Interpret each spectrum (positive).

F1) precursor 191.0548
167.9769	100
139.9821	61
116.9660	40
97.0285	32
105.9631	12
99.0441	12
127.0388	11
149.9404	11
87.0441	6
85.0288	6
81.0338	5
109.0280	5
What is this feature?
Precursor loses CH2O2 + H2O to 127.0388. Ion formula probably C7H11O6+. This ion alone may not settle the call. Much of the strong signal is not assigned to this ion. Elutes at 90 s.

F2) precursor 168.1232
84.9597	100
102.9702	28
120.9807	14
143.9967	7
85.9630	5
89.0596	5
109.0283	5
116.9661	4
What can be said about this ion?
C6H18NO4+; most likely C6H14O4 as [M+NH4]+. No structure assigned. Much of the strong signal is not assigned to this ion. Elutes at 103 s.

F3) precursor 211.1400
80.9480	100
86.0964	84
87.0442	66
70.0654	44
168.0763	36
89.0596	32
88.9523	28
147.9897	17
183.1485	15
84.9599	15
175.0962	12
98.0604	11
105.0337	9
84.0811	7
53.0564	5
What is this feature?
Small ions: 89.0596 C4H9O2+, 87.0442 C4H7O2+, 86.0964 C5H12N+. Often a marker: 89.0596 (polyethylene glycol unit), 86.0964 (leucine or isoleucine immonium); isomers are possible. Elutes at 135 s.

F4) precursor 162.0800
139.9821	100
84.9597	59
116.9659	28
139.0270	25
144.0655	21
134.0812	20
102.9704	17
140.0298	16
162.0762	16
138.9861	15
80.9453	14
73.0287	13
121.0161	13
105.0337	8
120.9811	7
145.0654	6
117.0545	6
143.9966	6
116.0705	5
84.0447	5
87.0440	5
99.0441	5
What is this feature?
Unassigned. Elutes at 180 s.

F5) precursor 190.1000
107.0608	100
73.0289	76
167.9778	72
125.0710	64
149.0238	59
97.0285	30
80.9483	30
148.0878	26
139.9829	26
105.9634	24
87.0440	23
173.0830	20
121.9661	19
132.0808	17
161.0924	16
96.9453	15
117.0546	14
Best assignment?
No confident match or formula. Elutes at 232 s.

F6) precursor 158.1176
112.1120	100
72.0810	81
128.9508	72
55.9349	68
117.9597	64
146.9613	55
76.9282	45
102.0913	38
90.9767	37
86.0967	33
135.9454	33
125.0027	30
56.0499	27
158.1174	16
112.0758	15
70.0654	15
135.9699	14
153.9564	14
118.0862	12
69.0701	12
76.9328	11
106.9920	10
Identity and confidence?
Precursor loses CH2O2 to 112.1120, C2H6O to 112.0758. Main product ions: 112.1120 C7H14N+, 102.0913 C5H12NO+, 86.0967 C5H12N+, 72.0810 C4H10N+. C8H16NO2+; most likely C8H15NO2 as [M+H]+. No structure assigned. Elutes at 263 s.

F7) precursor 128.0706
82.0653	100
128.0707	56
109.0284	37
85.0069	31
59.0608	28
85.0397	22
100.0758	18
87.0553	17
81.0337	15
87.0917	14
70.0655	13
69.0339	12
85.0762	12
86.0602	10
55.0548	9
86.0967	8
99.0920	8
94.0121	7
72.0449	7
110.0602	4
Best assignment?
Precursor loses CO to 100.0758, CH2O2 to 82.0653. Fragment formulas: 100.0758 C5H10NO+, 82.0653 C5H8N+, 81.0337 C5H5O+, 70.0655 C4H8N+. The ion is C6H10NO2+. Elutes at 296 s.

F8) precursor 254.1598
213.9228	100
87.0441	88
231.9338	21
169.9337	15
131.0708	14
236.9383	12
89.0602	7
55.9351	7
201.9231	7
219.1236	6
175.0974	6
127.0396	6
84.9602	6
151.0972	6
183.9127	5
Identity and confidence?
Peaks explained: 131.0708 C6H11O3+, 89.0602 C4H9O2+, 87.0441 C4H7O2+. C10H24NO6+; most likely C10H20O6 as [M+NH4]+. No structure assigned. Much of the strong signal is not assigned to this ion. Elutes at 535 s.

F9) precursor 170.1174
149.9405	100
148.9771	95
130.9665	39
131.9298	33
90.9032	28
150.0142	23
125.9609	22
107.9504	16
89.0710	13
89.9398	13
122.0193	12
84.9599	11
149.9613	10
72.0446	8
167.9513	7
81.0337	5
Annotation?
Ion formula probably C9H16NO2+. This spectrum alone may not be enough to confirm it. Much of the strong signal is not assigned to this ion. Elutes at 539 s.

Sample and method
Mass spectrometer: Q Exactive
Sample: method: C18 reversed-phase UHPLC, Q Exactive, positive mode; run type: blank
Title: EMP 500 Metabolomics
